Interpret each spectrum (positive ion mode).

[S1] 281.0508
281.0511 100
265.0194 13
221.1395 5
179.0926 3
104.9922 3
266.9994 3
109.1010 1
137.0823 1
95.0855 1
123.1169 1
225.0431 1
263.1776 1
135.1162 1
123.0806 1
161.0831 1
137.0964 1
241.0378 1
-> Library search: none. Formula: undetermined. Retention 1735 s.

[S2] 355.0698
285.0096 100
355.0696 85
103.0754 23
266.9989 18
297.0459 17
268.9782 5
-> Reads as siloxane background ion. Confidence 0.95. Retention 1738 s.

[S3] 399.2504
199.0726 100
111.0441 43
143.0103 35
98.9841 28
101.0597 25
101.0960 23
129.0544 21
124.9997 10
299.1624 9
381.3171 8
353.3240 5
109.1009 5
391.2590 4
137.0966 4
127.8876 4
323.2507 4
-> Likely Tri(butoxyethyl)phosphate, CCCCOCCOP(=O)(OCCOCCCC)OCCOCCCC or a close isomer (C18H39O7P, [M+H]+). Likely class: Organic phosphoric acids and derivatives. Confidence 0.86. Retention 1752 s.
Peak formulas, by exact mass: 98.9841 H4O4P+ | 101.0597 C5H9O2+ | 101.0960 C6H13O+ | 109.1009 C8H13+ | 111.0441 C6H7O2+ | 124.9997 C2H6O4P+ | 129.0544 C6H9O3+ | 137.0966 C9H13O+ | 143.0103 C2H8O5P+ | 199.0726 C6H16O5P+ | 299.1624 C12H28O6P+
Chance of each structure for C18H39O7P [M+H]+: 0.43 Tri(butoxyethyl)phosphate, CCCCOCCOP(=O)(OCCOCCCC)OCCOCCCC | 0.57 none of these

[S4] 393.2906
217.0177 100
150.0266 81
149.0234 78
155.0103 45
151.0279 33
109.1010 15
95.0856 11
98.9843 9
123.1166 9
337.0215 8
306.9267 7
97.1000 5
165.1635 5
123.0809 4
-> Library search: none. Formula: undetermined. Fragments with one fitting formula: 123.1166 C9H15+, 109.1010 C8H13+, 95.0856 C7H11+. Retention 1801 s.

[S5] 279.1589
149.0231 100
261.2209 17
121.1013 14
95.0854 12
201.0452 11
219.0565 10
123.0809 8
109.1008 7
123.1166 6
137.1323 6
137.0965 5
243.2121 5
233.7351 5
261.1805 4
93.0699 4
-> C16H23O4+; most likely C16H22O4 as [M+H]+. No structure assigned. Likely class: Benzene and substituted derivatives. Confidence 0.92. Retention 1803 s.
Peak formulas, by exact mass: 93.0699 C7H9+ | 95.0854 C7H11+ | 109.1008 C8H13+ | 121.1013 C9H13+ | 123.0809 C8H11O+ | 123.1166 C9H15+ | 137.0965 C9H13O+ | 137.1323 C10H17+ | 149.0231 C8H5O3+
Chance of each structure for C16H22O4 [M+H]+: 0.30 Dibutyl phthalate, CCCCOC(=O)c1ccccc1C(=O)OCCCC | 0.07 Diisobutyl phthalate, CC(C)COC(=O)c1ccccc1C(=O)OCC(C)C | 0.05 MEHP, CCCCC(CC)COC(=O)c1ccccc1C(=O)O | 0.58 none of these

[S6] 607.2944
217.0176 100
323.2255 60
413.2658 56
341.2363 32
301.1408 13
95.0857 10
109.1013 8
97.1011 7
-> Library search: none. Ranked ion formulas (unconfirmed): C32H49O7P2+ 0.11. Fragments with one fitting formula: 109.1013 C8H13+, 97.1011 C7H13+, 95.0857 C7H11+. Retention 1809 s.

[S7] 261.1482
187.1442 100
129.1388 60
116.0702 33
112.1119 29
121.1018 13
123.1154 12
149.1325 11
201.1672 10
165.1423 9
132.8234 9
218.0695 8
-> Best ion formula, uncertain: C16H21O3+. Another ion of the same compound would help confirm this. Retention 1812 s.

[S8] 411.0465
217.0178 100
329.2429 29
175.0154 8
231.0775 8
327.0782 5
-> Reads as inorganic or metal-containing ion. A better scan would help confirm this. Confidence 0.63. Retention 1813 s.

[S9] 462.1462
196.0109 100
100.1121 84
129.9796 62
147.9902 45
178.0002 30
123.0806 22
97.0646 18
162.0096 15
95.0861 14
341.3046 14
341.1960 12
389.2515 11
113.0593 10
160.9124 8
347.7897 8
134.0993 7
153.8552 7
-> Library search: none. Formula: undetermined. Fragments with one fitting formula: 123.0806 C8H11O+, 100.1121 C6H14N+, 97.0646 C6H9O+, 95.0861 C7H11+. Retention 1829 s.

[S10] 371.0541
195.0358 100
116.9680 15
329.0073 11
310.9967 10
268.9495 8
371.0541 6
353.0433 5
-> Reads as metal adduct ion. Confidence 0.78. Retention 1833 s.

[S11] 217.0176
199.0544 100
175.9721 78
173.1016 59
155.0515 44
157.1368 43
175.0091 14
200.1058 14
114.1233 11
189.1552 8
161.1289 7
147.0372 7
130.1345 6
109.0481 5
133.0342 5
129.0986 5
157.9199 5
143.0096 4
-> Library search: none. Formula: undetermined. Retention 1856 s.

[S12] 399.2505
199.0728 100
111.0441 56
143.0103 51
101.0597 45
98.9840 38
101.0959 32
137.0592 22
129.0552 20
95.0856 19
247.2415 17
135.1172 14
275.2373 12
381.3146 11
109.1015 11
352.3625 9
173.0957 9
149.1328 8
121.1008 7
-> [M+H]+ of C18H39O7P; best candidate, uncertain: Tri(butoxyethyl)phosphate, CCCCOCCOP(=O)(OCCOCCCC)OCCOCCCC. Likely class: Organic phosphoric acids and derivatives. Confidence 0.58. Retention 1864 s.
Peak formulas, by exact mass: 95.0856 C7H11+ | 98.9840 H4O4P+ | 101.0597 C5H9O2+ | 101.0959 C6H13O+ | 109.1015 C8H13+ | 111.0441 C6H7O2+ | 121.1008 C9H13+ | 129.0552 C6H9O3+ | 135.1172 C10H15+ | 137.0592 C8H9O2+ | 143.0103 C2H8O5P+ | 149.1328 C11H17+ | 173.0957 C12H13O+ | 199.0728 C6H16O5P+
Chance of each structure for C18H39O7P [M+H]+: 0.58 Tri(butoxyethyl)phosphate, CCCCOCCOP(=O)(OCCOCCCC)OCCOCCCC | 0.04 tris[1-(2-methylpropoxy)ethyl] phosphate, CC(C)COC(C)OP(=O)(OC(C)OCC(C)C)OC(C)OCC(C)C | 0.38 none of these

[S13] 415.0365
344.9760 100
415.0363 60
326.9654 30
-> Reads as inorganic or metal-containing ion. Confidence 0.80. Retention 1877 s.

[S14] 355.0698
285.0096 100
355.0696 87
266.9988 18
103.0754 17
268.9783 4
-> Reads as siloxane background ion. Confidence 0.95. Retention 1890 s.

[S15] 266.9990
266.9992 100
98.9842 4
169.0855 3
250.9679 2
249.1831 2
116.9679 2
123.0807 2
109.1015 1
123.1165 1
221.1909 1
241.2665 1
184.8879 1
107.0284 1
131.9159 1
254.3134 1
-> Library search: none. Formula: undetermined. Retention 1891 s.

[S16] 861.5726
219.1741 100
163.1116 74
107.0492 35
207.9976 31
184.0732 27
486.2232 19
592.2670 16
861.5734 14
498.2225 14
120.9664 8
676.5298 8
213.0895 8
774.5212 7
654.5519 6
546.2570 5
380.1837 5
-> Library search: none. Formula: undetermined. Fragments with one fitting formula: 163.1116 C11H15O+, 107.0492 C7H7O+. Retention 1896 s.

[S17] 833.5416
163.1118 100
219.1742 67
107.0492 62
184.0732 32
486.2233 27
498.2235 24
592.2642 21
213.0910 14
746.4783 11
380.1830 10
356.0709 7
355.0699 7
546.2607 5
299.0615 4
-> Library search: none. Formula: undetermined. Fragments with one fitting formula: 163.1118 C11H15O+, 107.0492 C7H7O+. Retention 1897 s.

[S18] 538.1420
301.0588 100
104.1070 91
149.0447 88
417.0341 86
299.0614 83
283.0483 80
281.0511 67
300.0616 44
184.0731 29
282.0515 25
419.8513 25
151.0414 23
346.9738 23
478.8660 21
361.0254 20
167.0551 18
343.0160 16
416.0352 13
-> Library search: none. Formula: undetermined. Fragments with one fitting formula: 149.0447 C5H9O5+, 104.1070 C5H14NO+. Retention 1906 s.

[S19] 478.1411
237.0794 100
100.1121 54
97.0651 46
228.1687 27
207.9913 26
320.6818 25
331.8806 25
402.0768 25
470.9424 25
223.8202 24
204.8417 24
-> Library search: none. Formula: undetermined. Fragments with one fitting formula: 100.1121 C6H14N+, 97.0651 C6H9O+. Retention 1940 s.

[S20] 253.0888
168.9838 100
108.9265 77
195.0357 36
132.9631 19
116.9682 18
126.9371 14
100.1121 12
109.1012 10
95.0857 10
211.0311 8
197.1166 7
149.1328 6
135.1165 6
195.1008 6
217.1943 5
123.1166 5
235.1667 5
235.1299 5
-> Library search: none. Formula: undetermined. Fragments with one fitting formula: 149.1328 C11H17+, 135.1165 C10H15+, 123.1166 C9H15+, 109.1012 C8H13+, 95.0857 C7H11+. Retention 1966 s.

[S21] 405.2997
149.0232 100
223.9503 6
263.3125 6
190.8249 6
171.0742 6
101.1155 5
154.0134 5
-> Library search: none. Ranked ion formulas (unconfirmed): C25H41O4+ 0.34. Retention 1976 s.

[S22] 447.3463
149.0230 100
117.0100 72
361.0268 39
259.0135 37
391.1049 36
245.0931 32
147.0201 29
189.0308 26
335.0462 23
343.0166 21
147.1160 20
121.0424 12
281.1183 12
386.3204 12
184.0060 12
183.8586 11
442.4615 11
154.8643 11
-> Best ion formula, uncertain: C28H47O4+. Another ion of the same compound would help confirm this. Retention 1985 s.

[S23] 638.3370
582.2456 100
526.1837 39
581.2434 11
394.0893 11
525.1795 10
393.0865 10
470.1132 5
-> Best ion formula, uncertain: C33H54NO7P2+. Another ion of the same compound would help confirm this. Some main peaks are unassigned, so the spectrum may be mixed. Retention 2001 s.

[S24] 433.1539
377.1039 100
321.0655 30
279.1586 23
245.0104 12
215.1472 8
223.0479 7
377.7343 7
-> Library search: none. Ranked ion formulas (unconfirmed): C20H25N4O5S+ 0.23. Retention 2023 s.

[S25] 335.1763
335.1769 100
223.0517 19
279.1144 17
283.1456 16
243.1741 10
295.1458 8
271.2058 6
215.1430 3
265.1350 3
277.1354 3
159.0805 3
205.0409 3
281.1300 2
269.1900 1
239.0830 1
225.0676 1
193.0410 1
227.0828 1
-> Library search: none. Ranked ion formulas (unconfirmed): C20H28ClO2+ 0.32. Precursor loses C4H8 to 279.1144. Retention 2036 s.

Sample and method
Species: Mus musculus
Acquired on: LTQ Orbitrap Velos Pro
Run details: material: lung; time: 1 days; treatment: mock inoculation (PBS); method: lipidomics LC-MS/MS positive mode, LTQ Orbitrap Velos Pro
Project: Mouse lung lipidomics response to a wild type infectious clone of H7N9 Influenza virus and mutants
Tags: omics, lipidomics, H7N9
Repository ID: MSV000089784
